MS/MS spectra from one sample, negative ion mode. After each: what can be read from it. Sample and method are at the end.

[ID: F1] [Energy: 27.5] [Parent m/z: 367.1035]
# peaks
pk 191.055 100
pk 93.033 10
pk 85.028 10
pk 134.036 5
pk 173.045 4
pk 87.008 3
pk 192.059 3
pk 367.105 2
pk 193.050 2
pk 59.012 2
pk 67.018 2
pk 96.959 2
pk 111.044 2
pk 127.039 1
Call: Best ion formula, uncertain: C17H19O9-. The call may need more than this one scan.

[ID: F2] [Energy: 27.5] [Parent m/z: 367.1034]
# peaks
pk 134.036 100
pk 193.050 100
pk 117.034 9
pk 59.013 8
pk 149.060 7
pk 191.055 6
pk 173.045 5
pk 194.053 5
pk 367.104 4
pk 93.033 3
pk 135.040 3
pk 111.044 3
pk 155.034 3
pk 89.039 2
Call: Best ion formula, uncertain: C17H19O9-. The call may need more than this one scan.

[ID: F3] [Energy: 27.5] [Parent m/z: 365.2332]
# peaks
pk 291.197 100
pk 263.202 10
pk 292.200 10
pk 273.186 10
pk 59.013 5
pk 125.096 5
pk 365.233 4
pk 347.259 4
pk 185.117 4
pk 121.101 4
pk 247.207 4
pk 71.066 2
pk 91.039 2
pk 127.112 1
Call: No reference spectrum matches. Candidate ion formulas, none certain: C21H33O5-, score 0.87. If right, neutral C21H34O5, [M-H]-. Assuming C21H33O5-: fragment formulas: 291.197 C18H27O3-, 273.186 C18H25O2-, 263.202 C17H27O2-.

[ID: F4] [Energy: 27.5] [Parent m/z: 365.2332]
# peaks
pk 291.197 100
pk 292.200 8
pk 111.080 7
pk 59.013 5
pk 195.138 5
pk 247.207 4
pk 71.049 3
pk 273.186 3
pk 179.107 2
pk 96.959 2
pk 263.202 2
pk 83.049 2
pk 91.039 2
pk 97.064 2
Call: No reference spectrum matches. Candidate ion formulas, none certain: C21H33O5-, score 0.63. If right, neutral C21H34O5, [M-H]-.

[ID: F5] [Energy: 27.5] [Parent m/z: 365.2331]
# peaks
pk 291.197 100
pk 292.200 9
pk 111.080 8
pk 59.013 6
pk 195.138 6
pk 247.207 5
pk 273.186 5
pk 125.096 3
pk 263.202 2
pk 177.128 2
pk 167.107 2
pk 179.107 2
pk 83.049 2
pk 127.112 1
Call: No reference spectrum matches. Candidate ion formulas, none certain: C21H33O5-, score 0.86. Assuming C21H33O5-: fragments: 291.197 C18H27O3-, 273.186 C18H25O2-, 247.207 C17H27O-.

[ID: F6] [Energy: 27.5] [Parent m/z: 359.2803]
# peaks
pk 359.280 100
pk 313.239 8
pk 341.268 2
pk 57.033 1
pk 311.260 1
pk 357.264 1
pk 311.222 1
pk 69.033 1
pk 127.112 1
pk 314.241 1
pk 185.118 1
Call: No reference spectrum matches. Candidate ion formulas, none certain: C20H39O5-, score 0.93. If right, neutral C20H40O5, [M-H]-. Assuming C20H39O5-: peaks explained: 313.239 C18H33O4-, 311.260 C19H35O3-, 185.118 C10H17O3-. Mass differences fit C2H6O to 313.239.

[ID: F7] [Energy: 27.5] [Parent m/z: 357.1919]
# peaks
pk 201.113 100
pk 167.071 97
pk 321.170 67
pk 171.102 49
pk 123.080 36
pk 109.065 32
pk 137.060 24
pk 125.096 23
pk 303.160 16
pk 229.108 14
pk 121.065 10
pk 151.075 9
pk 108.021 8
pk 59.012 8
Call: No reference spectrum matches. No formula scored well. Mass differences fit 2 H2O to 321.170, 3 H2O to 303.160. Low-mass fragments fit 108.021 C4H2N3O-.

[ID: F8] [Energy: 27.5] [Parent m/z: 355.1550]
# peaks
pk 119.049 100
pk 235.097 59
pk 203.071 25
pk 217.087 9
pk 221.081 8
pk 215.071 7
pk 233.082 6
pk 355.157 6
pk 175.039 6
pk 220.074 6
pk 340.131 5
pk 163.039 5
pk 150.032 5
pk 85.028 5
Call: Ion formula C21H23O5-; adduct and structure open.

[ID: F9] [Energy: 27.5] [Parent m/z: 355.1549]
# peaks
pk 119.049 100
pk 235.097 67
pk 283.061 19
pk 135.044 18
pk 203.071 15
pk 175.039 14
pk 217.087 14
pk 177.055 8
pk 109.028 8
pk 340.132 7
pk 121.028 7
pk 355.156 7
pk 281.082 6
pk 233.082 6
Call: Ion formula C21H23O5-; adduct and structure open.

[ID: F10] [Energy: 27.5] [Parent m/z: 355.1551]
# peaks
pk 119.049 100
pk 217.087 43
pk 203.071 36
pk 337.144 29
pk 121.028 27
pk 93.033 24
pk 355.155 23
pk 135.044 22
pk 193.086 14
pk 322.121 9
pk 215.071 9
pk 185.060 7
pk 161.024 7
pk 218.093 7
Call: Likely formula C21H24O5 ([M-H]-, ion C21H23O5-).

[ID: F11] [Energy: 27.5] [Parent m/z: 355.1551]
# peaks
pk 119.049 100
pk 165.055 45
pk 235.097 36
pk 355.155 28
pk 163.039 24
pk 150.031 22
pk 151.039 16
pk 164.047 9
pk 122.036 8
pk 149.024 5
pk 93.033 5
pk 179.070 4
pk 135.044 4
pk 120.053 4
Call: Likely formula C21H24O5 ([M-H]-, ion C21H23O5-).

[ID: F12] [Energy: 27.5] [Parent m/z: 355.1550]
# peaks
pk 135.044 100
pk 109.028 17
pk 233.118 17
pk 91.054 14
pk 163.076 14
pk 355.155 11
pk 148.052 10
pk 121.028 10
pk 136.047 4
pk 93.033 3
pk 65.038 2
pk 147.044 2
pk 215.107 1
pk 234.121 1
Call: Likely formula C21H24O5 ([M-H]-, ion C21H23O5-).

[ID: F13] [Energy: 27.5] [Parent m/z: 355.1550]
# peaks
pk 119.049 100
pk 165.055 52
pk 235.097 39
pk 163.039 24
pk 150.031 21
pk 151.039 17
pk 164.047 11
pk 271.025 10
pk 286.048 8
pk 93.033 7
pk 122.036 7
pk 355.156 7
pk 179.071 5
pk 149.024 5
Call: Likely formula C21H24O5 ([M-H]-, ion C21H23O5-).

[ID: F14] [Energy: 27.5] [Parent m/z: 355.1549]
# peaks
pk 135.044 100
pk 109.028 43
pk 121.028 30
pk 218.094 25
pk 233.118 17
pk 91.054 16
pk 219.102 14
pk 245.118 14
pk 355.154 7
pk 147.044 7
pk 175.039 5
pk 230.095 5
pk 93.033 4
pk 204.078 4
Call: Likely formula C21H24O5 ([M-H]-, ion C21H23O5-).

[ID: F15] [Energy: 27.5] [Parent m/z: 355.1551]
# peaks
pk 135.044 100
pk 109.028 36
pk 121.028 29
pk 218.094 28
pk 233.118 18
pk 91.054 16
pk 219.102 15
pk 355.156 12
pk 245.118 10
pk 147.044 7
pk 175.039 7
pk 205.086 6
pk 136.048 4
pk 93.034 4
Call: Likely formula C21H24O5 ([M-H]-, ion C21H23O5-).

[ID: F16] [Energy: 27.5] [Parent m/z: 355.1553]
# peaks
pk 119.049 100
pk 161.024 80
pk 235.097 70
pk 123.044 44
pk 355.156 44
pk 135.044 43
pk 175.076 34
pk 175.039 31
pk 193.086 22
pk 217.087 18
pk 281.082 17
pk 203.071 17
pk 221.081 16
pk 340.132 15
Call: Likely formula C21H24O5 ([M-H]-, ion C21H23O5-).

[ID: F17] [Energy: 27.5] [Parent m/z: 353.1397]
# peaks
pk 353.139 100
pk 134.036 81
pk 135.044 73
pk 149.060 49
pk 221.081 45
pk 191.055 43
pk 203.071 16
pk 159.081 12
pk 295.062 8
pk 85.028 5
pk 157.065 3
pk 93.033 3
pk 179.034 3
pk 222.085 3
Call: Likely formula C21H22O5 ([M-H]-, ion C21H21O5-).

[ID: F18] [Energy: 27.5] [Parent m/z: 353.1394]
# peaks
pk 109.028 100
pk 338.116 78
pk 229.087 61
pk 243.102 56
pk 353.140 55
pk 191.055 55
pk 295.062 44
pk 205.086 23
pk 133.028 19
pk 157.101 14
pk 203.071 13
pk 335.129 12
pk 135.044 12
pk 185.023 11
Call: Likely formula C21H22O5 ([M-H]-, ion C21H21O5-).

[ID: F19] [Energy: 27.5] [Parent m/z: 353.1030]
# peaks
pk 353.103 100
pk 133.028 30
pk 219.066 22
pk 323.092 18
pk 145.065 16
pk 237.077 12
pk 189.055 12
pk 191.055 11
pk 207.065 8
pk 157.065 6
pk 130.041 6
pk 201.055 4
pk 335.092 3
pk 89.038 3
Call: Likely formula C20H18O6 ([M-H]-, ion C20H17O6-).

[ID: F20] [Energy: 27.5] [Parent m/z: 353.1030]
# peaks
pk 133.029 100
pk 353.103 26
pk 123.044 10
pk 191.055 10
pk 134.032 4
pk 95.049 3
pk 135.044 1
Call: Best ion formula, uncertain: C20H17O6-.

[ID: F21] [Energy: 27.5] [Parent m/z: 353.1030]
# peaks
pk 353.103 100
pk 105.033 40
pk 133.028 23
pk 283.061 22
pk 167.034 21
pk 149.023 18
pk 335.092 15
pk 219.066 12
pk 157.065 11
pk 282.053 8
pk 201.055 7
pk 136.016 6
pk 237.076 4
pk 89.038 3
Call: Likely formula C20H18O6 ([M-H]-, ion C20H17O6-).

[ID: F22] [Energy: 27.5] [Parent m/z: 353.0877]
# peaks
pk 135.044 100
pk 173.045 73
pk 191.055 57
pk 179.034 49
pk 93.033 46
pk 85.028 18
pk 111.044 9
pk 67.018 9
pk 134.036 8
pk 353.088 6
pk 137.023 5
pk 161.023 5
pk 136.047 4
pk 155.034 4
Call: Best ion formula, uncertain: C16H17O9-. The call may need more than this one scan.

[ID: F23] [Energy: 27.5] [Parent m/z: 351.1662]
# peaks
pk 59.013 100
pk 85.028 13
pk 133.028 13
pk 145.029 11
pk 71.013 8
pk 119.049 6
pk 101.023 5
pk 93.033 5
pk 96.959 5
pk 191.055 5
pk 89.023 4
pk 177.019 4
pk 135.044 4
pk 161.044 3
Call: Best ion formula, uncertain: C15H27O9-. The call may need more than this one scan.

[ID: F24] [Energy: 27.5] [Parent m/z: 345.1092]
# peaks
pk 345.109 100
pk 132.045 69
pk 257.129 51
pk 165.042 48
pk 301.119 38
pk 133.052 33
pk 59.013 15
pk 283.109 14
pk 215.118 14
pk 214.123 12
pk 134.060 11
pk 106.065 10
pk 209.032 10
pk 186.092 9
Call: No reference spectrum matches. No formula scored well. Mass differences fit CO2 to 301.119. Low-mass fragments fit 165.042 C6H5N4O2-, 133.052 C6H5N4-.

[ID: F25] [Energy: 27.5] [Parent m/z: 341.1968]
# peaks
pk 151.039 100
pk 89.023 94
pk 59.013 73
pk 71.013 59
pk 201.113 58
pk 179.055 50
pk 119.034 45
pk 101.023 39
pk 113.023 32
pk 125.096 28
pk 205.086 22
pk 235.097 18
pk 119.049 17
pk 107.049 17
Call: Likely formula C18H30O6 ([M-H]-, ion C18H29O6-).

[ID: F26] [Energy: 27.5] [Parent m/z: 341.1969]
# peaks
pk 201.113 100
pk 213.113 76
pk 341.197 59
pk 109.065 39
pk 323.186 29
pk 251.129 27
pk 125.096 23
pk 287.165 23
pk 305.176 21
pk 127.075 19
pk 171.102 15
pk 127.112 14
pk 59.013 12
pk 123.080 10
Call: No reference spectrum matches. No formula scored well. Mass differences fit H2O to 323.186, 2 H2O to 305.176, 3 H2O to 287.165.

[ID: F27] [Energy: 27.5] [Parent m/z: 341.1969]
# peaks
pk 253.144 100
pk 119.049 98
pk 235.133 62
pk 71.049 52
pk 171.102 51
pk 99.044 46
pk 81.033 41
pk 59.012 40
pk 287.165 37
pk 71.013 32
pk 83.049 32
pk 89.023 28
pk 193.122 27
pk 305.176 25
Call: Best ion formula, uncertain: C18H29O6-. The call may need more than this one scan.

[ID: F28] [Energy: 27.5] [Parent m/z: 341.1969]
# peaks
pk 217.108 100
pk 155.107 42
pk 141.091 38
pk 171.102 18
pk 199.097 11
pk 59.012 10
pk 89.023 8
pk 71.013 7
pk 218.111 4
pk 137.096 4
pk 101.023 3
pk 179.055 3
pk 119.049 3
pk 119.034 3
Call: Best ion formula, uncertain: C18H29O6-. The call may need more than this one scan.
Peak formulas, by exact mass: m/z 199.097 C10H15O4- | m/z 217.108 C10H17O5-

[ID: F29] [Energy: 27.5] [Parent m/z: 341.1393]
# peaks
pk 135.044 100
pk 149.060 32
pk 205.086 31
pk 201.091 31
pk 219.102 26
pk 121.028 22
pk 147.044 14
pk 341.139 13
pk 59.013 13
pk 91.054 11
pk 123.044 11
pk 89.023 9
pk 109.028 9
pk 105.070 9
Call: Likely formula C20H22O5 ([M-H]-, ion C20H21O5-).

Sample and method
Organism listed for the study: Artocarpus heterophyllus
Instrument: Q Exactive
Dataset: Reference metabolome of Artocarpus heterophyllus, several tissues, redundant spectra removed
